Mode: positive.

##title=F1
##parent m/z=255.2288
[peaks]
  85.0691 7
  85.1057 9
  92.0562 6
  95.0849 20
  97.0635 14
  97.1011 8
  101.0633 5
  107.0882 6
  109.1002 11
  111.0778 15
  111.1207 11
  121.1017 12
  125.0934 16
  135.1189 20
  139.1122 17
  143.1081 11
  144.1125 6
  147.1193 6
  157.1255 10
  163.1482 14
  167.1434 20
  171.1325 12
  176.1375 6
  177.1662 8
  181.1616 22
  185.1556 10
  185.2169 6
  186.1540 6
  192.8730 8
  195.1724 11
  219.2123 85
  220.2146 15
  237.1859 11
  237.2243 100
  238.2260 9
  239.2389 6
The ion is C16H31O2+. This scan alone may not settle the call. Some main peaks are unassigned, so the spectrum may be mixed. tR 7.2 min.

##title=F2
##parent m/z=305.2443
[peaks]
  95.0845 5 [C7H11+]
  107.0847 5 [C8H11+]
  109.1005 10 [C8H13+]
  119.0864 3 [C9H11+]
  121.1016 3 [C9H13+]
  135.1176 8 [C10H15+]
  137.1327 4 [C10H17+]
  149.1364 4
  161.1354 4
  163.1506 12
  175.1478 3 [C13H19+]
  177.1620 4 [C13H21+]
  181.1220 3 [C11H17O2+]
  231.1759 3 [C16H23O+]
  249.1846 4 [C16H25O2+]
  259.2431 63 [C19H31+]
  260.2462 10
  269.2282 3 [C20H29+]
  287.2372 8 [C20H31O+]
  305.2484 100 [C20H33O2+ precursor]
Best ion formula, uncertain: C20H33O2+. Estimated probability 0.80. tR 7.3 min.

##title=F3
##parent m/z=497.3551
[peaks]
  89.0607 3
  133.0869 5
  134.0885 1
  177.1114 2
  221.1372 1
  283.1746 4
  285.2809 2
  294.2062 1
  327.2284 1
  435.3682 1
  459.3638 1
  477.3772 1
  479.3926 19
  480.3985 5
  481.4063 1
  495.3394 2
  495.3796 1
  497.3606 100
Best ion formula, uncertain: C30H50NaO4+. This ion alone may not settle the call. tR 7.4 min.

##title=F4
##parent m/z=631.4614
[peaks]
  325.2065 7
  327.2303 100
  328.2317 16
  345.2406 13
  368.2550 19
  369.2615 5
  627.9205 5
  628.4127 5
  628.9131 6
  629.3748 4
Best ion formula, uncertain: C40H64NaO4+. This scan alone may not settle the call. Estimated probability 0.65. tR 7.3 min.

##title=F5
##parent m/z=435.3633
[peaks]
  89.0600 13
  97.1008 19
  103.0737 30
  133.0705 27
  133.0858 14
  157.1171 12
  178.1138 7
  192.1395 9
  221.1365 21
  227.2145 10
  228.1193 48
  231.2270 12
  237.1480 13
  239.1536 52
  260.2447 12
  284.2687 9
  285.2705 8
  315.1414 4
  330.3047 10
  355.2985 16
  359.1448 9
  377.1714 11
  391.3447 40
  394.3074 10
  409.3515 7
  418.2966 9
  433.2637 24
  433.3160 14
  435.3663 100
Best ion formula, uncertain: C24H51O6+. This scan alone may not settle the call. tR 7.4 min.

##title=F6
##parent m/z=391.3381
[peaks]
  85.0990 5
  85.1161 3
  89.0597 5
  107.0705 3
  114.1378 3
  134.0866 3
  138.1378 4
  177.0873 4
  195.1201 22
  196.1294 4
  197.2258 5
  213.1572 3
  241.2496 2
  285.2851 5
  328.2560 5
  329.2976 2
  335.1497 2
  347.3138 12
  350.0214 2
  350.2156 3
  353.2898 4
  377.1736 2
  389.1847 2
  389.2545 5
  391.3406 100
Best ion formula, uncertain: C22H47O5+. This scan alone may not settle the call. tR 7.4 min.

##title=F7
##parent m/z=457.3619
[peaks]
  107.0863 8 [C8H11+]
  109.1010 10 [C8H13+]
  121.1020 9 [C9H13+]
  123.1158 7 [C9H15+]
  127.1122 9 [C8H15O+]
  135.1171 8 [C10H15+]
  147.1084 5
  161.1324 10 [C12H17+]
  167.1059 9 [C10H15O2+]
  175.1498 7 [C13H19+]
  181.1227 7 [C11H17O2+]
  187.1512 5
  189.1639 20 [C14H21+]
  191.1780 8 [C14H23+]
  195.1376 7 [C12H19O2+]
  199.1712 7 [C12H23O2+]
  201.1631 16 [C15H21+]
  203.1790 21 [C15H23+]
  204.1781 5
  209.1907 5 [C14H25O+]
  215.1786 5 [C16H23+]
  217.1968 11 [C16H25+]
  219.1744 7 [C15H23O+]
  221.1960 9
  223.1692 7 [C14H23O2+]
  231.1752 7 [C16H23O+]
  233.1871 8 [C16H25O+]
  235.1675 17 [C15H23O2+]
  237.1850 7 [C15H25O2+]
  249.1862 8 [C16H25O2+]
  371.2960 5 [C25H39O2+]
  421.3476 20 [C30H45O+]
  422.3562 6
  439.3586 67 [C30H47O2+]
  440.3636 27
  457.3676 100 [C30H49O3+ precursor]
Best ion formula, uncertain: C30H49O3+. This scan alone may not settle the call. Estimated probability 0.85. tR 7.3 min.

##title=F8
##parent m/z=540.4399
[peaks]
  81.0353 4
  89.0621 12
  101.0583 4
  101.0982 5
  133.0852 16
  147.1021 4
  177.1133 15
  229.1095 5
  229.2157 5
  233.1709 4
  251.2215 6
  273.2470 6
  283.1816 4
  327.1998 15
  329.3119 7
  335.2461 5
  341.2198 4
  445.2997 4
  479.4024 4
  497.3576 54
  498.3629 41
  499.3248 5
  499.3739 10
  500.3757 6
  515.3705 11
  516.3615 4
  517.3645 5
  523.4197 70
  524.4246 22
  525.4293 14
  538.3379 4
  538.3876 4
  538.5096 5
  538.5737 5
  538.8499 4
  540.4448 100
Best ion formula, uncertain: C28H62NO8+. This scan alone may not settle the call. tR 7.4 min.

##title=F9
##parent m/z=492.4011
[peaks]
  133.0999 7 [C10H13+]
  159.1146 10
  185.8947 12
  206.1613 9
  207.1669 6
  221.1861 17
  223.1758 9
  225.1614 9 [C17H21+]
  237.1857 8 [C15H25O2+]
  243.2075 7
  247.1728 8
  247.2038 7 [C17H27O+]
  249.1770 15
  252.2063 7
  257.1895 6 [C18H25O+]
  274.2410 7
  301.2541 6 [C21H33O+]
  304.2480 9 [C16H34NO4+]
  322.2777 7
  328.0468 6
  344.1225 10
  396.7955 6
  399.2615 8
  421.4463 8
  435.2759 9
  439.3564 40 [C30H47O2+]
  441.3649 9
  452.0316 7
  457.3687 100 [C30H49O3+]
  457.4168 12
  458.3638 21 [C29H48NO3+]
  459.3708 11
  475.3785 7 [C30H51O4+]
  476.3929 7
  489.3194 7
  490.3252 26
Best ion formula, uncertain: C30H54NO4+. This scan alone may not settle the call. Estimated probability 0.79. tR 7.4 min.

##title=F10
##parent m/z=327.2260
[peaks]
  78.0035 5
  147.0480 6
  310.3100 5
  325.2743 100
Best ion formula, uncertain: C20H32NaO2+. This ion alone may not settle the call. tR 7.4 min.

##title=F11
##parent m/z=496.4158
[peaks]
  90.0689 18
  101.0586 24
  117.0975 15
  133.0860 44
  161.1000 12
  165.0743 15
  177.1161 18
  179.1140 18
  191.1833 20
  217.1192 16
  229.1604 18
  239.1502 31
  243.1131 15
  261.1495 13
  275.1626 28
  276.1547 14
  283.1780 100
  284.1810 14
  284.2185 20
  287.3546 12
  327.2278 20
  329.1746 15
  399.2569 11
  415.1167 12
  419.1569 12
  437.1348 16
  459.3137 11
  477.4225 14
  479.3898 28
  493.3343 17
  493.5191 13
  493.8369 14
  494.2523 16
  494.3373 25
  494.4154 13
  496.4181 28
The ion is C26H58NO7+. This scan alone may not settle the call. tR 7.3 min.

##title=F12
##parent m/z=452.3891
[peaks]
  119.0831 9
  133.0856 18
  147.1071 8
  149.1365 12
  177.1109 15
  240.1528 9
  241.2514 11 [C16H33O+]
  268.0923 5
  280.1975 12
  285.2726 9
  310.1467 7
  321.2434 6
  324.2579 9
  332.2087 7
  391.3423 17 [C22H47O5+]
  410.3472 7
  432.2784 5
  435.3675 100 [C24H51O6+]
  436.3739 10
  450.2982 5
Likely formula C24H50O6 ([M+NH4]+, ion C24H54NO6+). This scan alone may not settle the call. Estimated probability 0.76. tR 7.4 min.
Candidates for C24H50O6 [M+NH4]+, with the chance of each: CCCCCCCCCCCCCCOCCOCCOCCOCCOCCO (0.38) | something else (0.62)

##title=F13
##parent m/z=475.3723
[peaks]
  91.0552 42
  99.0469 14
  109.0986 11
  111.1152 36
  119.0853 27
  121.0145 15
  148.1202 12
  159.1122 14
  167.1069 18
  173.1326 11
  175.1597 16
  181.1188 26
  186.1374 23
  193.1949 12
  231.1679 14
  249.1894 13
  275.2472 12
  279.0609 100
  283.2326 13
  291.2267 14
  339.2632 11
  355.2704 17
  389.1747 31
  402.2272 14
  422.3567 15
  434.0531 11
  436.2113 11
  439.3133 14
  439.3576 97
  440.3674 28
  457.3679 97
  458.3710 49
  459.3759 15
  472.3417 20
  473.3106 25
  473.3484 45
Best ion formula, uncertain: C30H51O4+. This scan alone may not settle the call. Some main peaks are unassigned, so the spectrum may be mixed. tR 7.3 min.

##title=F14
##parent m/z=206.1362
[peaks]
  102.0598 11
  103.0527 6 [C8H7+]
  147.0787 1
  163.1136 5
  170.1286 5
  188.1297 15 [C9H18NO3+]
  189.1376 5
  206.1389 100 [C9H20NO4+ precursor]
Likely formula C9H19NO4 ([M+H]+, ion C9H20NO4+). This scan alone may not settle the call. Estimated probability 0.80. tR 7.2 min.
Candidates for C9H19NO4 [M+H]+, with the chance of each: Dexpanthenol, CC(C)(CO)C(O)C(=O)NCCCO (0.35) | something else (0.65)

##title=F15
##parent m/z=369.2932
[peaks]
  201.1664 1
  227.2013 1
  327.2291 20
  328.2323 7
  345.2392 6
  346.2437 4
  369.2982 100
Best ion formula, uncertain: C20H42NaO4+. This ion alone may not settle the call. tR 7.4 min.

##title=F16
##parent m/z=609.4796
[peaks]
  135.1160 4 [C10H15+]
  177.1660 7
  259.2421 100 [C19H31+]
  260.2458 21
  287.2406 5
  305.2471 47 [C20H33O2+]
  306.2496 7
  605.9104 4
Best ion formula, uncertain: C40H65O4+. This scan alone may not settle the call. Estimated probability 0.75. tR 7.4 min.
Candidates for C20H32O2 [2M+H]+, with the chance of each: 8(14)-Abietenic acid, CC(C)C1C=C2CCC3C(C)(C(=O)O)CCCC3(C)C2CC1 (0.25) | Dihydroisopimaric acid, CCC1(C)CCC2C(=CCC3C(C)(C(=O)O)CCCC23C)C1 (0.08) | CC(C)C1CCC2(C)C(CCC3C4(C)CCCC32OC4=O)C1 (0.05) | something else (0.62)

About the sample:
Organism: Homo sapiens
MS platform: maXis
Preparation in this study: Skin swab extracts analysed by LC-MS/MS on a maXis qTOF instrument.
Material: skin swab extract
Dataset: skin swabs
Keywords: skin swabs, lesions
